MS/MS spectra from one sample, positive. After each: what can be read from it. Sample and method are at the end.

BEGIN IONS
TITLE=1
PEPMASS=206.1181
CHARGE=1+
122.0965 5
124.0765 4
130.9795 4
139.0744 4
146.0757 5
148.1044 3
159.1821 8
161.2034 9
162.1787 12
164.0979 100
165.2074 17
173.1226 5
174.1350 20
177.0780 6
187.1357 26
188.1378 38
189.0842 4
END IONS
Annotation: Low-mass fragments fit 122.0965 C8H12N+. RT 3.0 min.

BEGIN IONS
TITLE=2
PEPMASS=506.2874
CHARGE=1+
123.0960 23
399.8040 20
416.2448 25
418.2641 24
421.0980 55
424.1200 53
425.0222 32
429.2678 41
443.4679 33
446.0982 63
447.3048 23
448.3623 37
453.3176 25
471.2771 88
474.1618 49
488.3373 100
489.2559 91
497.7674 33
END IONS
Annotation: Best ion formula, uncertain: C26H45KNO6+. This ion alone may not settle the call. RT 3.1 min.

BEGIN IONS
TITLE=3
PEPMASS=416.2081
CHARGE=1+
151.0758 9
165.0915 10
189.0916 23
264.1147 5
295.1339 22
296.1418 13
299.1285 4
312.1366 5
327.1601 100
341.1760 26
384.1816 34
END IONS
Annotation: Mass differences fit CH4O to 384.1816, C2H5NO2 to 341.1760. Formula candidates: C23H30NO6+ (score 0.72, explains 94%). Under C23H30NO6+: main product ions: 384.1816 C22H26NO5+, 341.1760 C21H25O4+, 327.1601 C20H23O4+, 295.1339 C19H19O3+, 189.0916 C12H13O2+, 165.0915 C10H13O2+, 151.0758 C9H11O2+. RT 3.2 min.

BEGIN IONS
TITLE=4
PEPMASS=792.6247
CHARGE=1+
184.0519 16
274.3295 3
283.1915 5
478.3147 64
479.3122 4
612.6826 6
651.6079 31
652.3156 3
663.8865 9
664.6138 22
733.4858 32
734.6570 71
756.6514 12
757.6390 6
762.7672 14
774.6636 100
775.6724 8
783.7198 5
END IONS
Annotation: Mass differences fit HCl to 756.6514, C2H8NO4P to 651.6079. RT 20.1 min.

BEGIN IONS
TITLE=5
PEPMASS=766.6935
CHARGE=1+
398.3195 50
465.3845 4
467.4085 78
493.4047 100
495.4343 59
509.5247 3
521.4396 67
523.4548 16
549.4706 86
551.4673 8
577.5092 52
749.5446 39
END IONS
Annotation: Ion formula C47H92NO6+; adduct and structure open. RT 26.5 min.

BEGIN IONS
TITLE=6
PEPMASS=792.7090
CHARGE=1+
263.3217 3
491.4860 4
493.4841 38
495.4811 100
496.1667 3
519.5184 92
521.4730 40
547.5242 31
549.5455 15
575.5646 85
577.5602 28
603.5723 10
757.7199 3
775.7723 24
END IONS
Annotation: Best ion formula, uncertain: C49H94NO6+. RT 26.6 min.

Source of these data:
MS platform: LTQ Velos ETD
Sample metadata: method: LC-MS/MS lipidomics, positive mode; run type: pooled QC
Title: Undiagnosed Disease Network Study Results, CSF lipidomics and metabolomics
